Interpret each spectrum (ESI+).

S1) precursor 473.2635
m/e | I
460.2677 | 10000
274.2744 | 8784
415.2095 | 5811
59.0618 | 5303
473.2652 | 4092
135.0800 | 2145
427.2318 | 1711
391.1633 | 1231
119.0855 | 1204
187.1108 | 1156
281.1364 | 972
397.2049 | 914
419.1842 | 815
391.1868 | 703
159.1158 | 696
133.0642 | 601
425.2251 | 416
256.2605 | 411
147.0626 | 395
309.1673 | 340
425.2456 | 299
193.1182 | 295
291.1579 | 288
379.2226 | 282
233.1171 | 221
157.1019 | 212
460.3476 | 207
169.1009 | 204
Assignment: The ion is C22H43NaO7P+. Another ion of the same compound would help confirm this. Much of the strong signal is not assigned to this ion. RT = 67 s

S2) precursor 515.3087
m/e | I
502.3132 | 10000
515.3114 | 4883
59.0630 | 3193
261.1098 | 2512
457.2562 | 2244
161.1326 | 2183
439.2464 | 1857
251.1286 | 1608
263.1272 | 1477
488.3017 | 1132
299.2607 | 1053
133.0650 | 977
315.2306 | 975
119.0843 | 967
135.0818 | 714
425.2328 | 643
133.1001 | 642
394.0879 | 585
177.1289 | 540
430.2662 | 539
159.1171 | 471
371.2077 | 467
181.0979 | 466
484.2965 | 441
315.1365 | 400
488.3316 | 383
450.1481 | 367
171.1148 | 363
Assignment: By mass alone: 161.1326 C12H17+, 133.1001 C10H13+. RT = 63 s

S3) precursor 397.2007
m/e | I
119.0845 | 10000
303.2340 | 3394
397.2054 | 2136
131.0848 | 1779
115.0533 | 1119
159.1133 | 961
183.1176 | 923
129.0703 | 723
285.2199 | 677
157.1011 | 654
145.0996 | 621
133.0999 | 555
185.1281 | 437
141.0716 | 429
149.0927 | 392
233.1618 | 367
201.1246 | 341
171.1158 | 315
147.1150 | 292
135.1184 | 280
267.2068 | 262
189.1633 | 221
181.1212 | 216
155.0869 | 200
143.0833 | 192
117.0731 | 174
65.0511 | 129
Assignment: The ion is C24H29O5+. A better scan would help confirm this. (p = 0.94). RT = 39 s.
Assigned peaks: 115.0533 C9H7+; 119.0845 C9H11+; 129.0703 C10H9+; 131.0848 C10H11+; 157.1011 C12H13+; 183.1176 C14H15+
Chance of each structure for C24H30O6 [M+H-H2O]+: Dimethyldibenzylidene sorbitol, Cc1ccc(C2OC3COC(c4ccc(C)c(C)c4)OC3C(C(O)CO)O2)cc1C: 0.17; Cc1ccc(C)c(C2OC3COC(c4cc(C)ccc4C)OC3C(C(O)CO)O2)c1: 0.06; not listed: 0.77

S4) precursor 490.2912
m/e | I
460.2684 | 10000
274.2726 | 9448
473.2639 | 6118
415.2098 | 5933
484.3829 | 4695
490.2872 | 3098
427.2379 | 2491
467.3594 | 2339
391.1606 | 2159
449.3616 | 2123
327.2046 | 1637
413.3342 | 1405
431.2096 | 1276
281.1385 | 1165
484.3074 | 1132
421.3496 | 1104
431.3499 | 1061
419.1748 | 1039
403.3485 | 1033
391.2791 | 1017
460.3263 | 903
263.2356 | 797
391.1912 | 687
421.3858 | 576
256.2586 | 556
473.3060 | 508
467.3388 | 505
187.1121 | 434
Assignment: Tentative composition C22H46NNaO7P+. Another ion of the same compound would help confirm this. Much of the strong signal is not assigned to this ion. RT = 67 s

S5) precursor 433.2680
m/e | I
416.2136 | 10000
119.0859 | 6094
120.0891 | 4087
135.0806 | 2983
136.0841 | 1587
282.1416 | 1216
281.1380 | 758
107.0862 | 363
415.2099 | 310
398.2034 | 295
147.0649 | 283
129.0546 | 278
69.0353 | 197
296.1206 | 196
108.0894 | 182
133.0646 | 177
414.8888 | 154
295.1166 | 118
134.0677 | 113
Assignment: By mass alone: 135.0806 C9H11O+, 119.0859 C9H11+. RT = 42 s

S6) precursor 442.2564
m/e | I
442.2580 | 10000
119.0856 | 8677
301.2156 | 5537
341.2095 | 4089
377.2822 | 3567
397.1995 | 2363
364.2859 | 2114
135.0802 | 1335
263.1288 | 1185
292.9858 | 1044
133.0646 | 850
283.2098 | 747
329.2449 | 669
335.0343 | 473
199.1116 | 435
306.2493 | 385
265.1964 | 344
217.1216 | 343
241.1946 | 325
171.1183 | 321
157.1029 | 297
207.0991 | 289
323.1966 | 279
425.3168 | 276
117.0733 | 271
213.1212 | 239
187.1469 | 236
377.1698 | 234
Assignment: Losses from the precursor: C2H7N to 397.1995. By mass alone: 119.0856 C9H11+. RT = 55 s

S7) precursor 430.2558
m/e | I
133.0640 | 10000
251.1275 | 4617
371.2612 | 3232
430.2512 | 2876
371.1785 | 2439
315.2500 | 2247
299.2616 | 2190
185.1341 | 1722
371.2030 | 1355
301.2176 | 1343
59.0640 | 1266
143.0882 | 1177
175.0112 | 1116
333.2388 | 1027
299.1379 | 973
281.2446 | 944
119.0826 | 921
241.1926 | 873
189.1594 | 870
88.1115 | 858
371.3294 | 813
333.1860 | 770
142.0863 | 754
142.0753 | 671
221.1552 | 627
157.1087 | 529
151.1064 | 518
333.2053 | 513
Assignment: By mass alone: 142.0863 C7H12NO2+, 88.1115 C5H14N+. RT = 62 s

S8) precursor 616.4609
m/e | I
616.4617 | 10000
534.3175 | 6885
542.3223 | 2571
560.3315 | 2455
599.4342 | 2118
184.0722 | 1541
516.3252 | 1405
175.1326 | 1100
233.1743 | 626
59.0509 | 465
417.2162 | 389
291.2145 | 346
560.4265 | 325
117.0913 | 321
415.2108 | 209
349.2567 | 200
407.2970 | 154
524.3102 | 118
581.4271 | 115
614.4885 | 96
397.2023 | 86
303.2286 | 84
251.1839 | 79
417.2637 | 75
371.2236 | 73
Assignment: Tentative composition C30H66NO11+. A better scan would help confirm this. RT = 41 s

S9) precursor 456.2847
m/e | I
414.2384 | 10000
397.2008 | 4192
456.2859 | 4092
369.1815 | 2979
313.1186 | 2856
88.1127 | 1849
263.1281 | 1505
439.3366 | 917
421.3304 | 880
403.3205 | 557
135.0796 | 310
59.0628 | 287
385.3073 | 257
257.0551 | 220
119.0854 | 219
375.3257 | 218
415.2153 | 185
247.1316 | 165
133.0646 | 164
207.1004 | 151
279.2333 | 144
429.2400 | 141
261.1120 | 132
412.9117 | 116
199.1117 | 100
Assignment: Tentative formulas, best first: C26H38N3O4+, score 0.24. Losses from the precursor: C3H6 to 414.2384. By mass alone: 88.1127 C5H14N+. RT = 51 s

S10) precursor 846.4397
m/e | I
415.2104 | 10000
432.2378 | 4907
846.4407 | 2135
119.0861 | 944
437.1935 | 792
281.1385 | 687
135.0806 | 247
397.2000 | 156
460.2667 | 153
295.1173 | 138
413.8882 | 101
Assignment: Tentative composition C48H64NO12+. Another ion of the same compound would help confirm this. (p = 0.63). RT = 45 s.
Assigned peaks: 119.0861 C9H11+; 281.1385 C15H21O5+; 415.2104 C24H31O6+; 432.2378 C24H34NO6+; 437.1935 C26H29O6+; 846.4407 C48H64NO12+ precursor

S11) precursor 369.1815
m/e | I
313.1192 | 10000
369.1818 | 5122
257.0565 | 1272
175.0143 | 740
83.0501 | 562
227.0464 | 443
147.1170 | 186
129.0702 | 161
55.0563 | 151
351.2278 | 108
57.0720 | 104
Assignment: Tentative composition C21H25N2O4+. (p = 0.73). RT = 49 s.
Assigned peaks: 257.0565 C13H9N2O4+; 313.1192 C17H17N2O4+ loss of C4H8; 369.1818 C21H25N2O4+ precursor

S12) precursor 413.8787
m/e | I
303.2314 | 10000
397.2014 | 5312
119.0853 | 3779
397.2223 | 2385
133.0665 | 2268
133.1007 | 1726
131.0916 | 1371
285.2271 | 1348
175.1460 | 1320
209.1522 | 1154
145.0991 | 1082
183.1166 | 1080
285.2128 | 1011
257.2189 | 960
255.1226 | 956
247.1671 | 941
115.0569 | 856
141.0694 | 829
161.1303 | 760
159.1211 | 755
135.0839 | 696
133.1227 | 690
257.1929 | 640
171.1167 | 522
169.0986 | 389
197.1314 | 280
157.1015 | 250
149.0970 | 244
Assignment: By mass alone: 171.1167 C13H15+, 141.0694 C11H9+, 133.1227 C7H17O2+, 133.1007 C10H13+, 119.0853 C9H11+. RT = 39 s

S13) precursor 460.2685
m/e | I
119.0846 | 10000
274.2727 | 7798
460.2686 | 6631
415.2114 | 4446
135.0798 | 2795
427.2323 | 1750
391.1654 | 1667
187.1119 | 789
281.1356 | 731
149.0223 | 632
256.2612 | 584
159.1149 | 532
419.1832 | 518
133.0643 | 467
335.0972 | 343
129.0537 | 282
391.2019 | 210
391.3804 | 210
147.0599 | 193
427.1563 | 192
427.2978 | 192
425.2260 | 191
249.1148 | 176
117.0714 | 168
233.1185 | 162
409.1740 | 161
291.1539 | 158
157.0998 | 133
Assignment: Tentative composition C26H38NO6+. A better scan would help confirm this. (p = 0.61). RT = 67 s.
Assigned peaks: 119.0846 C9H11+; 133.0643 C9H9O+; 135.0798 C9H11O+; 149.0223 C8H5O3+; 187.1119 C13H15O+; 415.2114 C24H31O6+ loss of C2H7N; 427.2323 C25H33NO5+•; 460.2686 C26H38NO6+ precursor

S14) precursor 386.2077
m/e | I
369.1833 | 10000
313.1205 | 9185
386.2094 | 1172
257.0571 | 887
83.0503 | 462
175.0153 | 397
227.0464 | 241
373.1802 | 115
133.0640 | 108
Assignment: Tentative composition C19H33NO5P+. (p = 0.57). RT = 52 s.
Assigned peaks: 257.0571 C11H14O5P+; 313.1205 C15H22O5P+ loss of C4H11N; 369.1833 C19H30O5P+ loss of NH3; 386.2094 C19H33NO5P+ precursor

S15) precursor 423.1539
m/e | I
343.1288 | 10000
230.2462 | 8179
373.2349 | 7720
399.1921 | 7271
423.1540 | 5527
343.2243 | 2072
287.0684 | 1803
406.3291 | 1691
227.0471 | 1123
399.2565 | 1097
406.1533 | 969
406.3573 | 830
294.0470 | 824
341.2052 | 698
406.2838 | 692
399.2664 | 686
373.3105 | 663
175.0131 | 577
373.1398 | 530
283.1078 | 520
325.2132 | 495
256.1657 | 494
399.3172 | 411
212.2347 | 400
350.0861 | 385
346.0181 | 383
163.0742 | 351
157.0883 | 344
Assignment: Tentative composition C23H23N2O6+. Much of the strong signal is not assigned to this ion. RT = 60 s

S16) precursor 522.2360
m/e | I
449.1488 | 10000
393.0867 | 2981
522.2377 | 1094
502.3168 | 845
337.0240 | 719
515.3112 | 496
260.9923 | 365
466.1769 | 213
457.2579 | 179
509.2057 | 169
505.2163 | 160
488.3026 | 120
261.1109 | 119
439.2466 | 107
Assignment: Tentative formulas, best first: C23H42NO8P2+, score 0.17. RT = 63 s

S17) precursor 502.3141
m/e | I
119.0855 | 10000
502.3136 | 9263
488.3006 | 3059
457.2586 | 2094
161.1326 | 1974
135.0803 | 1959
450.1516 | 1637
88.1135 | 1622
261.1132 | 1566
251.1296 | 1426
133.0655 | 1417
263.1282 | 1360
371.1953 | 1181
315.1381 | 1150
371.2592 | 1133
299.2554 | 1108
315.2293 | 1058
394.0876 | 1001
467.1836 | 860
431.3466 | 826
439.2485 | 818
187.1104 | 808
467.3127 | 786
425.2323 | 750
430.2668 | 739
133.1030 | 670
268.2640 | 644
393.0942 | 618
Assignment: Losses from the precursor: C2H7N to 457.2586. By mass alone: 161.1326 C12H17+, 119.0855 C9H11+. RT = 63 s

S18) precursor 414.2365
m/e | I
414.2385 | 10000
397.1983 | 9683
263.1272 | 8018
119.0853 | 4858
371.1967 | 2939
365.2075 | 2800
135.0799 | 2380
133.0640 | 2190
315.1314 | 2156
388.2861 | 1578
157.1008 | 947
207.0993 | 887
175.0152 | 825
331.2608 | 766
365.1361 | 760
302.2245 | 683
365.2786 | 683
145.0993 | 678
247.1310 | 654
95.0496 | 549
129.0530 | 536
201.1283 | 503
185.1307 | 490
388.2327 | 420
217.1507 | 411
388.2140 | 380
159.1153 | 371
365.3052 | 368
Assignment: Tentative formulas, best first: C23H32N3O4+, score 0.12. By mass alone: 157.1008 C12H13+, 119.0853 C9H11+, 95.0496 C6H7O+. RT = 65 s

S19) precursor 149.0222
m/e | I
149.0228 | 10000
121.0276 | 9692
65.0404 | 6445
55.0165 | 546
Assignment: Tentative composition C8H5O3+. (p = 0.54). RT = 69 s.
Assigned peaks: 121.0276 C7H5O2+ loss of CO; 149.0228 C8H5O3+ precursor

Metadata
Species: Homo sapiens
Material: plasma
Project: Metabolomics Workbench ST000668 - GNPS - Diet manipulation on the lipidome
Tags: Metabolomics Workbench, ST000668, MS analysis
